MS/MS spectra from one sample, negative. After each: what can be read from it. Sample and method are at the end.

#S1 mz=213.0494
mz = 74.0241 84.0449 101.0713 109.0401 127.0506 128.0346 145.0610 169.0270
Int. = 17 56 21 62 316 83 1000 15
label = - [C4H6NO-] - [C5H5N2O-] [C5H7N2O2- (CH3NaO3 lost)] [C5H6NO3- (CH4NNaO2 lost)] [C5H9N2O3- (CHNaO2 lost)] -
Interpretation: Likely Glutamine, NC(=O)CCC(N)C(=O)O (C5H10N2O3, [M-H+HCOONa]-). Likely class: Carboxylic acids and derivatives. Another ion of the same compound would help confirm this. Estimated probability 0.79. RT 0.7 min. CE 35.

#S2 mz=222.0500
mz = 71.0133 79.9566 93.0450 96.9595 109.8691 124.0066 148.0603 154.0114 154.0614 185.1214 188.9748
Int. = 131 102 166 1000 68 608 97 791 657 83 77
label = [C3H3O2-] - [C5H5N2-] - - - - [C4H5NNaO4- (C3H4N2 lost)] [C6H8N3O2- (CHNaO2 lost)] - -
Interpretation: The ion is C7H9N3NaO4-. Likely class: Carboxylic acids and derivatives. Another ion of the same compound would help confirm this. Estimated probability 0.98. RT 0.7 min. CE 35.

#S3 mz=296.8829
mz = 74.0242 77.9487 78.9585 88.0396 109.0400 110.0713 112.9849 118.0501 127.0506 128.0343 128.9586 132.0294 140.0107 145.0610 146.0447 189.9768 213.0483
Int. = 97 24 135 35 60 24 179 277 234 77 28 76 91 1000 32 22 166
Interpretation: No confident formula. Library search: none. The spectrum may be mixed. RT 0.7 min. CE 35.

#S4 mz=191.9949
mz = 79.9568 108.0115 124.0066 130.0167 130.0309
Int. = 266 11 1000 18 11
label = - - [C2H6NO3S- taurine] - -
Interpretation: Likely Taurine, NCCS(=O)(=O)O (C2H7NO3S, [M-H+HCOONa]-). Another ion of the same compound would help confirm this. Estimated probability 0.86. RT 0.7 min. CE 35.

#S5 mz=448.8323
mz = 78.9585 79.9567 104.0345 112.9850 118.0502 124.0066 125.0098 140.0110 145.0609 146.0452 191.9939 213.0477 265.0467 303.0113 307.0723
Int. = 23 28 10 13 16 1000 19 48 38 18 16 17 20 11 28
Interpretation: Reads as inorganic or metal-containing ion. This scan alone may not settle the call. Estimated probability 0.78. The spectrum may be mixed. RT 0.7 min. CE 35.

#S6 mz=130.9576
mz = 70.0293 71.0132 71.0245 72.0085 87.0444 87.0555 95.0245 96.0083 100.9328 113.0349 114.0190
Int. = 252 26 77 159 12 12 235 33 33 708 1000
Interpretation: No confident formula. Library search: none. The spectrum may be mixed. RT 0.7 min. CE 35.

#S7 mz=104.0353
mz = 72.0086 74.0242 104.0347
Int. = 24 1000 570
label = - [C2H4NO2- glycinate] [C3H6NO3- precursor]
Interpretation: C3H7NO3, seen as [M-H]-; assigned to SERINE, NC(CO)C(=O)O. Likely class: Carboxylic acids and derivatives. Estimated probability 0.91. RT 0.7 min. CE 35.
Candidates for C3H7NO3 [M-H]-, with the chance of each: SERINE, NC(CO)C(=O)O: 91% | something else: 9%

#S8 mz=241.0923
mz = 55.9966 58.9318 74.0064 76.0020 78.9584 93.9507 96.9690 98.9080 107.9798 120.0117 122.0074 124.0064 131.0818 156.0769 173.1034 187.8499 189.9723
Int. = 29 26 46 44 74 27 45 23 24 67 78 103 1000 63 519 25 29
label = - - - - - - - - - - - - [C5H11N2O2-] [C6H10N3O2- (CH4NNaO2 lost)] [C6H13N4O2- (CHNaO2 lost)] - -
Interpretation: Tentatively Arginine, NC(N)=NCCCC(N)C(=O)O or a related isomer (C6H14N4O2, [M-H+HCOONa]-). Likely class: Carboxylic acids and derivatives. Another ion of the same compound would help confirm this. Estimated probability 0.56. RT 0.7 min. CE 35.

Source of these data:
Source: Homo sapiens
Acquired on: Thermo Fusion Tribrid Orbitrap
Study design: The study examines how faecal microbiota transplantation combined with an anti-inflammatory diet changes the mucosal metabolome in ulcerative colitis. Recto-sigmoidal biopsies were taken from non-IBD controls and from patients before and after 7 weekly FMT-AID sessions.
Run details: clinical group: ulcerative colitis; material: colon biopsy; treatment: before FMT-AID; chromatography: Reversed phase; ACQUITY UPLC CSH C18 (100 x 1 mm, 1.7 um); sample source: Biopsy
Dataset: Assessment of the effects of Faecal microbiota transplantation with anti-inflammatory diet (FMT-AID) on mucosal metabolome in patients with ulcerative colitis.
